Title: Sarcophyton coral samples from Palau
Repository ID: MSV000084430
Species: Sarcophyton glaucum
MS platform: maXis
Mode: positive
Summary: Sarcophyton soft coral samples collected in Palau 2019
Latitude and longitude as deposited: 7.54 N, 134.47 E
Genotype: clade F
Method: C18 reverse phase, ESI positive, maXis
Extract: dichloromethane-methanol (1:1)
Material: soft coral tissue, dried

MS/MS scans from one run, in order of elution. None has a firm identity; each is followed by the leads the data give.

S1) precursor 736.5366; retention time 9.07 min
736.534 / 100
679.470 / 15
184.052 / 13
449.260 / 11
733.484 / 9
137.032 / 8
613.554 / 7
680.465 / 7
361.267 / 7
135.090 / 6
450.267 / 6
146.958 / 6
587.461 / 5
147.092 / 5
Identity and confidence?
Ion formula probably C40H75NNaO9+. This ion alone may not settle the call.

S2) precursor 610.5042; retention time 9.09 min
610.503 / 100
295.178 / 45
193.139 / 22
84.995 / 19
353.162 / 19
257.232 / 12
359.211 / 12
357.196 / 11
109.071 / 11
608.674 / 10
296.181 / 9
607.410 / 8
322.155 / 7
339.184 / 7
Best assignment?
Formula: undetermined. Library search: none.

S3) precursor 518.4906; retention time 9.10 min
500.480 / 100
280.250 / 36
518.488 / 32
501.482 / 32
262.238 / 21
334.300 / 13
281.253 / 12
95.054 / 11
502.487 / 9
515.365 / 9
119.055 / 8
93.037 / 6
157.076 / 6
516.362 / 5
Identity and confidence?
Losses from the precursor: H2O to 500.480. Low-mass fragments fit 157.076 C10H9N2+. Formula: undetermined. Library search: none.

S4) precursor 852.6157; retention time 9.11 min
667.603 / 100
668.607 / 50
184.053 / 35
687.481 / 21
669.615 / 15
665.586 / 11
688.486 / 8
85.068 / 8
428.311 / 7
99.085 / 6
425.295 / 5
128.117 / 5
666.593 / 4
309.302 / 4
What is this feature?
Ion formula probably C48H87NO9P+. Estimated probability 0.52.
Peaks: 666.593 C41H81NO3P+ | 667.603 C45H79O3+

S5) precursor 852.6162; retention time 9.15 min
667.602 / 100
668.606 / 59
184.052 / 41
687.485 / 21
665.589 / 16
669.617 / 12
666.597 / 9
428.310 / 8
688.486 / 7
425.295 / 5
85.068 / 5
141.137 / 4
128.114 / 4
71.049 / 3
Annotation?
Ion formula probably C48H87NO9P+. Estimated probability 0.52.
Peaks: 665.589 C45H77O3+ | 666.597 C41H81NO3P+ | 667.602 C45H79O3+ | 669.617 C45H81O3+

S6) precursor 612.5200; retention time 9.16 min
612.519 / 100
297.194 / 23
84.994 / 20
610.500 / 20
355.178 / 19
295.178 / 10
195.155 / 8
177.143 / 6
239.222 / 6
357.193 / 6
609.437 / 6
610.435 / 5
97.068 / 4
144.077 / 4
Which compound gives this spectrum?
Low-mass fragments fit 144.077 C5H10N3O2+. Formula: undetermined. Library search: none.

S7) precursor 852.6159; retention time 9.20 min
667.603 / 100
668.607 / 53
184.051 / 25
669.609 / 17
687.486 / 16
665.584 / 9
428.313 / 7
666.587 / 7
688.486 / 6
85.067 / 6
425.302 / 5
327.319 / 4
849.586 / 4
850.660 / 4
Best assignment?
Ion formula probably C48H87NO9P+. Estimated probability 0.52.
Peaks: 425.302 C21H46O6P+ | 428.313 C20H47NO6P+ | 667.603 C45H79O3+

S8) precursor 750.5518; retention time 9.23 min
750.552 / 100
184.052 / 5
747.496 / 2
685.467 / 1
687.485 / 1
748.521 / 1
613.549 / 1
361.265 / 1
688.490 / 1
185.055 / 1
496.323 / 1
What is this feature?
Ion formula probably C41H77NNaO9+. This ion alone may not settle the call.

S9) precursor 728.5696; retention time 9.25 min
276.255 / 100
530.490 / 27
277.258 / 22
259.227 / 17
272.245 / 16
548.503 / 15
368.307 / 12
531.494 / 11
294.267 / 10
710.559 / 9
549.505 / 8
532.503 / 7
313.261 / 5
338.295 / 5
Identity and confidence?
Ion formula probably C41H78NO9+. A better scan would help confirm this.

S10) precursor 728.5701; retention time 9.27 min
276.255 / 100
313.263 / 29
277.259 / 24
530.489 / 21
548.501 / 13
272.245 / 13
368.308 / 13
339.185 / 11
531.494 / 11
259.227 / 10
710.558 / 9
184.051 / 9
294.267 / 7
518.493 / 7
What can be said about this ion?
Ion formula probably C41H78NO9+. A better scan would help confirm this.

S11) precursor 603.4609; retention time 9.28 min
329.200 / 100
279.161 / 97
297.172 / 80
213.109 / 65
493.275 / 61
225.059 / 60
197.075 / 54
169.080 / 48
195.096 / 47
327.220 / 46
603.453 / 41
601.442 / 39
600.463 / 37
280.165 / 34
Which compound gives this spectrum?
Formula: undetermined. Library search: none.

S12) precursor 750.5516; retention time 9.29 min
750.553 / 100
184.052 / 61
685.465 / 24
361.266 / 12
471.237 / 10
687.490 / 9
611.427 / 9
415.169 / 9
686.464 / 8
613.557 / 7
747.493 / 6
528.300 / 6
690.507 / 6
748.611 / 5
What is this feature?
Ion formula probably C41H77NNaO9+. This ion alone may not settle the call.

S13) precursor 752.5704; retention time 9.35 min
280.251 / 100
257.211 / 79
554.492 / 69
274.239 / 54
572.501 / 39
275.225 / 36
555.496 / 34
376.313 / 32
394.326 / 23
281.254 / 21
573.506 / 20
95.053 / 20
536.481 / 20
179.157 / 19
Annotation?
Formula: undetermined. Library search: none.

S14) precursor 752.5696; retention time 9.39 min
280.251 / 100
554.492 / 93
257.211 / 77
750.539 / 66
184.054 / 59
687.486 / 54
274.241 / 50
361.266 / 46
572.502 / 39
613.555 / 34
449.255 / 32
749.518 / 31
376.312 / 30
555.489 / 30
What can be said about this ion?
Formula: undetermined. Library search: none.

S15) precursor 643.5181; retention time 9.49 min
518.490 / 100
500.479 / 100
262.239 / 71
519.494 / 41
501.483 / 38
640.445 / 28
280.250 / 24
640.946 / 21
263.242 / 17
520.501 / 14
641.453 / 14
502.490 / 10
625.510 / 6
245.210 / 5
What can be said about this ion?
Ion formula probably C36H72N2O5P+. This ion alone may not settle the call.
